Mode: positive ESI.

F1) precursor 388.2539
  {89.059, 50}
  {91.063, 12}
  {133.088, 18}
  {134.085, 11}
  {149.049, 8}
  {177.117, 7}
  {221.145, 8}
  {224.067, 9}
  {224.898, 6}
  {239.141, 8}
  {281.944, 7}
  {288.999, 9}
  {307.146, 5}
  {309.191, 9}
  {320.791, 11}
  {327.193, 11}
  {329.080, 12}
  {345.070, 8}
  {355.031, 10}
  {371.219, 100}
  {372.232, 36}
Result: Composition C16H38NO9+; not identified further. This scan alone may not settle the call. Much of the strong signal is not assigned to this ion. It comes off at 108 s.

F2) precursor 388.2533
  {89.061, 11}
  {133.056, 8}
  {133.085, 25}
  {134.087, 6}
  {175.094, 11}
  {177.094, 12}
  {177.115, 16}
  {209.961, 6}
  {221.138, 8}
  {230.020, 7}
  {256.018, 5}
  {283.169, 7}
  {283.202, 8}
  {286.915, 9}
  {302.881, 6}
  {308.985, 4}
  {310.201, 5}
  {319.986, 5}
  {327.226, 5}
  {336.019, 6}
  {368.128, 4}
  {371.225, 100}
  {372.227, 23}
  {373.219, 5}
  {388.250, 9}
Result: Likely Octaethylene glycol, OCCOCCOCCOCCOCCOCCOCCOCCO (C16H34O9, [M+NH4]+). This scan alone may not settle the call. (p = 0.85). It comes off at 109 s.
Assigned peaks: 388.250 C16H38NO9+ precursor | 371.225 C16H35O9+ loss of NH3 | 175.094 C8H15O4+ | 89.061 C4H9O2+ (*CCOCCO)
Structure candidates for C16H34O9 [M+NH4]+, most likely first: Octaethylene glycol, OCCOCCOCCOCCOCCOCCOCCOCCO 85% | something else 15%

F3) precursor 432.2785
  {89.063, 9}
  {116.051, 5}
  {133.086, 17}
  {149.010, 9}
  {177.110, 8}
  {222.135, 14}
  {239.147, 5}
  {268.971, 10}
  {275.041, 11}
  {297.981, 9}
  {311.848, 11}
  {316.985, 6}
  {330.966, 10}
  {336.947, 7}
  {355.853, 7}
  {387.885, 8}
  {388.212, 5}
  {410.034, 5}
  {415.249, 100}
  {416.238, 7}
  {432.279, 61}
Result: Likely Nonaethylene glycol, OCCOCCOCCOCCOCCOCCOCCOCCOCCO (C18H38O10, [M+NH4]+). This scan alone may not settle the call. (p = 0.81). It comes off at 117 s.
Assigned peaks: 432.279 C18H42NO10+ precursor | 415.249 C18H39O10+ loss of NH3 | 388.212 C15H34NO10+ loss of C3H8 | 239.147 C10H23O6+ (*OCCOCCOCCOCCOCCO)
Structure candidates for C18H38O10 [M+NH4]+, most likely first: Nonaethylene glycol, OCCOCCOCCOCCOCCOCCOCCOCCOCCO 81% | something else 19%

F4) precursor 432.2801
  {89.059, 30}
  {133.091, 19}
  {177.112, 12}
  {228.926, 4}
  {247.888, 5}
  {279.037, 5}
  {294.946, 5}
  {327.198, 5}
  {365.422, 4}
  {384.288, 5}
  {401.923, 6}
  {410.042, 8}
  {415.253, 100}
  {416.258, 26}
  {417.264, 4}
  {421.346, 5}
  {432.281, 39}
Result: Likely Nonaethylene glycol, OCCOCCOCCOCCOCCOCCOCCOCCOCCO (C18H38O10, [M+NH4]+). This scan alone may not settle the call. (p = 0.81). It comes off at 119 s.
Assigned peaks: 432.281 C18H42NO10+ precursor | 415.253 C18H39O10+ loss of NH3 | 327.198 C14H31O8+ (*OCCOCCOCCOCCOCCOCCOCCO) | 89.059 C4H9O2+ (*CCOCCO)
Structure candidates for C18H38O10 [M+NH4]+, most likely first: Nonaethylene glycol, OCCOCCOCCOCCOCCOCCOCCOCCOCCO 81% | something else 19%

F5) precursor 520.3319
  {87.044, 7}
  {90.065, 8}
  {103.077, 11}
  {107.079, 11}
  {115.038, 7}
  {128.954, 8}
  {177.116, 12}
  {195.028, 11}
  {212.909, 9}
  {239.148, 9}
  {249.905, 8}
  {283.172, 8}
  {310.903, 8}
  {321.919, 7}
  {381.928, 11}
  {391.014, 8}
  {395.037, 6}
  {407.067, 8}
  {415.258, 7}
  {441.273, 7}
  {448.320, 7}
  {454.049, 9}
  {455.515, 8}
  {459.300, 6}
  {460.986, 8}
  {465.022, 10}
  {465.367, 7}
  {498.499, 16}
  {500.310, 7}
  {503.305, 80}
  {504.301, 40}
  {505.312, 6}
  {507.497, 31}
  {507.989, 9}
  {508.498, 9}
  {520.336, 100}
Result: Best ion formula, uncertain: C22H50NO12+. This scan alone may not settle the call. It comes off at 137 s.

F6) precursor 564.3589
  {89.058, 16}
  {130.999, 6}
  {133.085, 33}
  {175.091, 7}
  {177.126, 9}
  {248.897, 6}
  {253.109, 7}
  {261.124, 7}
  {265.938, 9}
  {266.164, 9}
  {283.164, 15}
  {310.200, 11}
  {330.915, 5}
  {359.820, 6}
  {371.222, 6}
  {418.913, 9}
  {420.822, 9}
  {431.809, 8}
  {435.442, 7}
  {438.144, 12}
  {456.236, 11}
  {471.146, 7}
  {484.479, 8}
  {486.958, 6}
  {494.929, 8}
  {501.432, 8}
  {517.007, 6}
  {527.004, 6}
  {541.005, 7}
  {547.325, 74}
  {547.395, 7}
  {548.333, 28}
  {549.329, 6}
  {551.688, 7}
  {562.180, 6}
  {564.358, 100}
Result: Composition C24H54NO13+; not identified further. This scan alone may not settle the call. It comes off at 144 s.

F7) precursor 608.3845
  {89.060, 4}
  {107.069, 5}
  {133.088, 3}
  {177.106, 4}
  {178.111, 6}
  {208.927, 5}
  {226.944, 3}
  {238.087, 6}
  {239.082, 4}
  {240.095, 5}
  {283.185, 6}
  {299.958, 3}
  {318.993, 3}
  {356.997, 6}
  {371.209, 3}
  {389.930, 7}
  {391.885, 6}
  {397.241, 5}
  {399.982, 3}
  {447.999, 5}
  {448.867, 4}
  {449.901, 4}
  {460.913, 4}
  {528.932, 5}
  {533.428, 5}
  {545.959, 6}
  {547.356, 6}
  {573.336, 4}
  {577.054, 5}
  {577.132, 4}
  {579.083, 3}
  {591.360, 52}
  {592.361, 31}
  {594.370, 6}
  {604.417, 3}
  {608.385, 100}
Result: Composition C26H58NO14+; not identified further. This scan alone may not settle the call. It comes off at 152 s.

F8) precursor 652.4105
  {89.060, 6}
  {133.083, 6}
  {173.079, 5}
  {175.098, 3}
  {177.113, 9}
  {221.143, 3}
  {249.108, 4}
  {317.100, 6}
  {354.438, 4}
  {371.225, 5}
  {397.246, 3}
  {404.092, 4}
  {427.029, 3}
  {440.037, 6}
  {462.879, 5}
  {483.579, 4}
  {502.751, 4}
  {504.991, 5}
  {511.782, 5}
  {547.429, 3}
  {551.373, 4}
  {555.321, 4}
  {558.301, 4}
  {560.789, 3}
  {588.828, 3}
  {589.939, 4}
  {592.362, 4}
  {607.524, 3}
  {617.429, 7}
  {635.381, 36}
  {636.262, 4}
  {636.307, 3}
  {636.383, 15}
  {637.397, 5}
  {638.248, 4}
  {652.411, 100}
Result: Best ion formula, uncertain: C28H62NO15+. (p = 0.74). It comes off at 159 s.
Assigned peaks: 652.411 C28H62NO15+ precursor | 635.381 C28H59O15+ loss of NH3 | 371.225 C16H35O9+ | 317.100 C17H17O6+ | 173.079 C8H13O4+ | 89.060 C4H9O2+

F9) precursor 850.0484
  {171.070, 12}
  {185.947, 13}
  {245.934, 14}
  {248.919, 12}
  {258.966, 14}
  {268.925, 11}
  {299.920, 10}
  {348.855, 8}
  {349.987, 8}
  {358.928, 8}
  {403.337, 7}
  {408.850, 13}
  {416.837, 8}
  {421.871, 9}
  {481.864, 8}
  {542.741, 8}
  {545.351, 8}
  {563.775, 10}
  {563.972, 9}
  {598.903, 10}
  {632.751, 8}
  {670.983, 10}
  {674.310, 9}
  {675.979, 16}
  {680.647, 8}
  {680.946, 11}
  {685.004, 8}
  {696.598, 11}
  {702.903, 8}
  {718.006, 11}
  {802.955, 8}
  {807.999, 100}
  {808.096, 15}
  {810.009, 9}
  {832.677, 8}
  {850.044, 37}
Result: Neutral losses: C3H6 to 807.999, C5H8O4 to 718.006. It comes off at 277 s.

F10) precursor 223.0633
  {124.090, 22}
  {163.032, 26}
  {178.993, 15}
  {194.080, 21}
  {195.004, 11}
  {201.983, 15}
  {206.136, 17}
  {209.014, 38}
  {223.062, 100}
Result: Reads as iron adduct ion (FeC7H19O4+). This scan alone may not settle the call. (p = 0.77). It comes off at 284 s.

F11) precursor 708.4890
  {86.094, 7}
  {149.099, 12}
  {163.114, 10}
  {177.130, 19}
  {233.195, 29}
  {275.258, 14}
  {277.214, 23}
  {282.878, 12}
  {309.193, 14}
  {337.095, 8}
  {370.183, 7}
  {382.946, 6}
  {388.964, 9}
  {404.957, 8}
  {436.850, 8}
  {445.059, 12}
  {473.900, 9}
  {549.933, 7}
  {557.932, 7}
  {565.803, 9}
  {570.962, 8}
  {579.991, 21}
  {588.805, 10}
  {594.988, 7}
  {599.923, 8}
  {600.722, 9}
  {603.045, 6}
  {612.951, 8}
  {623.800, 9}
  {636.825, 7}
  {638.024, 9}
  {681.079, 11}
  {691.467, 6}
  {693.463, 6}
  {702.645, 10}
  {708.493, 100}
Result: Best ion formula, uncertain: C36H70NO12+. The call may need more than this one scan. It comes off at 311 s.

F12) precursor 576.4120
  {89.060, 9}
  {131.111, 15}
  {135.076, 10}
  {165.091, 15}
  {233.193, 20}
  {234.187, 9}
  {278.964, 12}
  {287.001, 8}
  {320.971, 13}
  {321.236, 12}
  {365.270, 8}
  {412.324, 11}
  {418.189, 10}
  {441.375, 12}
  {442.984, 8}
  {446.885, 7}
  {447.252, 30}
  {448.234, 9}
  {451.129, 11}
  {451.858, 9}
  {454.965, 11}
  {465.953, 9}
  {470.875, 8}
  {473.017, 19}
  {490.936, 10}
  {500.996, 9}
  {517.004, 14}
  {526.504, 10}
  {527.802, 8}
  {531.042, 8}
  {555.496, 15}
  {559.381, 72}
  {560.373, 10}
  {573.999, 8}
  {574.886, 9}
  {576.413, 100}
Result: Neutral losses: NH3 to 559.381. By mass alone: 89.060 C4H9O2+. It comes off at 311 s.

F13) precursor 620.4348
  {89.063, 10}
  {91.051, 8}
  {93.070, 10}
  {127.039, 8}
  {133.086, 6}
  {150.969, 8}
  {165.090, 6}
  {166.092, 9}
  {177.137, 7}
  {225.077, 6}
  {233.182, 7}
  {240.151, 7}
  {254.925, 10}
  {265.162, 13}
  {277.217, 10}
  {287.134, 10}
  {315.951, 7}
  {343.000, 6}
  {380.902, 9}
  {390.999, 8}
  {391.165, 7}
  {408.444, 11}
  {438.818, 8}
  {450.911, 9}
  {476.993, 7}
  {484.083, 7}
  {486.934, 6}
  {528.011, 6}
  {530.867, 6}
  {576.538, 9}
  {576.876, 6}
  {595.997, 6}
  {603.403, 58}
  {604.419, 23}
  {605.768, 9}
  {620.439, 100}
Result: Neutral losses: NH3 to 603.403. By mass alone: 93.070 C7H9+. It comes off at 319 s.

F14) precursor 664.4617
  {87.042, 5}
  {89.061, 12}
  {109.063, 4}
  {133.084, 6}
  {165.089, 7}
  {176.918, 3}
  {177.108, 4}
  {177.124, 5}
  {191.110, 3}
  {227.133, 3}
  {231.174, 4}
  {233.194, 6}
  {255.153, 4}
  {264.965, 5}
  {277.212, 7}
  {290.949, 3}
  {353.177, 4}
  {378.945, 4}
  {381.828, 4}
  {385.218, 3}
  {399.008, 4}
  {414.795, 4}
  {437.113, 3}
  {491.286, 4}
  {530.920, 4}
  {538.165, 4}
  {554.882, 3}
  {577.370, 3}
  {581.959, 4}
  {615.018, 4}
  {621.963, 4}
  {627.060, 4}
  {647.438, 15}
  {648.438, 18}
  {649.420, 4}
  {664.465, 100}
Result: By mass alone: 89.061 C4H9O2+, 87.042 C4H7O2+. Possible markers: 89.061 (polyethylene glycol unit). It comes off at 324 s.

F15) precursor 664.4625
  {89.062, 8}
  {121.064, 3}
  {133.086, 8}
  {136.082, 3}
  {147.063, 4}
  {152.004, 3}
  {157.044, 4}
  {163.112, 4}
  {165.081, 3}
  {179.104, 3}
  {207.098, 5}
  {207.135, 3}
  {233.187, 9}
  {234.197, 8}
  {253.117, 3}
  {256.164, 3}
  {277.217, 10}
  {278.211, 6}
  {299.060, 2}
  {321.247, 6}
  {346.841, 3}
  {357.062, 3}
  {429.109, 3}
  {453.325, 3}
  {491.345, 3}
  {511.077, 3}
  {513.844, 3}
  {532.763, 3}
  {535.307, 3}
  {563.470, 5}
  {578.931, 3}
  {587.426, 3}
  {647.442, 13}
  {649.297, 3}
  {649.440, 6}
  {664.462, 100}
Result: Best ion formula, uncertain: C34H66NO11+. It comes off at 325 s.

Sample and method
Instrument: maXis 4G
Run details: run type: blank
Data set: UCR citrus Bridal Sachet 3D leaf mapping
Tags: citrus, orange, HLB, greening, leaf
MassIVE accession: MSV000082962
